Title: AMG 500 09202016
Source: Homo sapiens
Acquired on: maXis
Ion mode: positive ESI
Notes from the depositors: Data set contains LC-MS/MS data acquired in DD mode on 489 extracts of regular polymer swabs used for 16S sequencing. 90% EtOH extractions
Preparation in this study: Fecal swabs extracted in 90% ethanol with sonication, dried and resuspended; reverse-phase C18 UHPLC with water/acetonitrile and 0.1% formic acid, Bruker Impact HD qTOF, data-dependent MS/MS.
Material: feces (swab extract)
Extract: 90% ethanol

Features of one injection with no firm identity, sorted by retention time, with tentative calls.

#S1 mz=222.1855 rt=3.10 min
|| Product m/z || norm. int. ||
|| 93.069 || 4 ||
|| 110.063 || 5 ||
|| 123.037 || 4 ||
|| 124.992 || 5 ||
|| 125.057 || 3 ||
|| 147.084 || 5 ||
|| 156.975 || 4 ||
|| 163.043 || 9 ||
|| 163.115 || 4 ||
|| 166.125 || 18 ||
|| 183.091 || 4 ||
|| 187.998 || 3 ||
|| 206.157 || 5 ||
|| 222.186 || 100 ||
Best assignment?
Tentative composition C14H24NO+. A better scan would help confirm this.

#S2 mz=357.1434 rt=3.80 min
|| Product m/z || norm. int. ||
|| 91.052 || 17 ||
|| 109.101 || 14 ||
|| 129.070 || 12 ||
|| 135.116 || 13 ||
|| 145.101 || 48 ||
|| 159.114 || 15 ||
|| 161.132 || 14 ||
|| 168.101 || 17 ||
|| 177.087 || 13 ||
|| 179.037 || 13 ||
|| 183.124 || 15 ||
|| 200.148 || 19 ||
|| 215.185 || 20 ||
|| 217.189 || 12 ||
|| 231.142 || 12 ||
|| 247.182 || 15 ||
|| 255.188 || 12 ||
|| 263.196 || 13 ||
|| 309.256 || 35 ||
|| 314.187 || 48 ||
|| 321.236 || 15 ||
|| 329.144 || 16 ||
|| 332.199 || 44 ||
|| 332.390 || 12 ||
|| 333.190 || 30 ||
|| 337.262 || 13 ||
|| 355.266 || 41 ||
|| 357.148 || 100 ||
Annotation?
By mass alone: 145.101 C11H13+, 135.116 C10H15+, 129.070 C10H9+, 109.101 C8H13+. Formula: undetermined. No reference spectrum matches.

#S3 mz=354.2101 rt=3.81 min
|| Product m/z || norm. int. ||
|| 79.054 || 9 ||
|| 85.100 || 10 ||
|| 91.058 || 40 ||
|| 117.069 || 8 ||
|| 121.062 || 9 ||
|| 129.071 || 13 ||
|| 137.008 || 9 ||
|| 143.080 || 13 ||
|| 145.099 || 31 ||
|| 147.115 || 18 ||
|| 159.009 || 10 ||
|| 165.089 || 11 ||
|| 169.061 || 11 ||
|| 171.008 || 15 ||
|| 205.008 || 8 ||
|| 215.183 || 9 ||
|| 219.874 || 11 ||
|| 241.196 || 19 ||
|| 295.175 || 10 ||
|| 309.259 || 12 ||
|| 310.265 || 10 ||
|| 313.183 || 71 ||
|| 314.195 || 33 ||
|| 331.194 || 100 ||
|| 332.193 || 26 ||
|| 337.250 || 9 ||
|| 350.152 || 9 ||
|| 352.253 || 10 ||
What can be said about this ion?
By mass alone: 117.069 C9H9+, 79.054 C6H7+. Formula: undetermined. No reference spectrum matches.
